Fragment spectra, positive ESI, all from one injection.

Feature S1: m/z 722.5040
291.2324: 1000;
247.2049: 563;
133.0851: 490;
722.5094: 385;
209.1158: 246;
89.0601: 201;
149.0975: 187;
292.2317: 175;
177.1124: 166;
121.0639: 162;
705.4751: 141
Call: Tentatively CCCCCCCCCc1ccc(OCCOCCOCCOCCOCCOCCOCCOCCOCCOCCOCCO)cc1 or a related isomer (C37H68O12, [M+NH4]+). Confidence 0.52. RT 7.6 min.
Peaks:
89.0601 C4H9O2+
121.0639 C8H9O+
133.0851 C6H13O3+
177.1124 C8H17O4+
247.2049 C17H27O+
291.2324 C19H31O2+
722.5094 C37H72NO12+ (precursor)
Chance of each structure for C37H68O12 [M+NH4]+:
0.27 CCCCCCCCCc1ccc(OCCOCCOCCOCCOCCOCCOCCOCCOCCOCCOCCO)cc1
0.14 CCCCCCC(C)(C)c1ccc(OCCOCCOCCOCCOCCOCCOCCOCCOCCOCCOCCO)cc1
0.03 CCC(C)CCC(CC)c1ccc(OCCOCCOCCOCCOCCOCCOCCOCCOCCOCCOCCO)cc1
0.56 other

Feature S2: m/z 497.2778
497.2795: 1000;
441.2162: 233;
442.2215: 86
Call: Ion C28H43NaO4P+, likely [M+Na]+ of C28H43O4P; structure open. This ion alone may not settle the call. Confidence 0.82. RT 8.2 min.
Peaks:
441.2162 C24H35NaO4P+
497.2795 C28H43NaO4P+ (precursor)

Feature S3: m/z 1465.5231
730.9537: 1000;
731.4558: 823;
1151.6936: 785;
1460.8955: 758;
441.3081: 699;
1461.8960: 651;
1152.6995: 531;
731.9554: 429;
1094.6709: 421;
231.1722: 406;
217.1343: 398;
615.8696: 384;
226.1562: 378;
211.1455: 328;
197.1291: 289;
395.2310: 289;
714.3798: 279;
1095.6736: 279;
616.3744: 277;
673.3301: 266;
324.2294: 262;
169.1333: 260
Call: Low-mass fragments fit 169.1333 C9H17N2O+. RT 5.4 min.

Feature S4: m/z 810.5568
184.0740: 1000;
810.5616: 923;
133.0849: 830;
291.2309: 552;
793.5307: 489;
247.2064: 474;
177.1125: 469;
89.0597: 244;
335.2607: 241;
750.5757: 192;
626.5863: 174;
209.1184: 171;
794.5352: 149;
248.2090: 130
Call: Mass differences fit NH3 to 793.5307. Low-mass fragments fit 89.0597 C4H9O2+. RT 7.5 min.

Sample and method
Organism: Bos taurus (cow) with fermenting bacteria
Instrument: maXis
Study design: Metabolite profiling of commercial and homemade yogurts, milk with yogurt culture, and organic milk from a food metabolomics class project. Samples differ by product type and brand, with a few runs of solvent blanks and standards.
Method: C18 reverse phase, positive ESI, maXis Impact
Material: yogurt
Brand: Oikos
Extract: ethanol-water (19:1)
Project: Sytem wide MS class 2018 Food group 4 milk yogurt
Keywords: yogurt, milk, food, GFOP
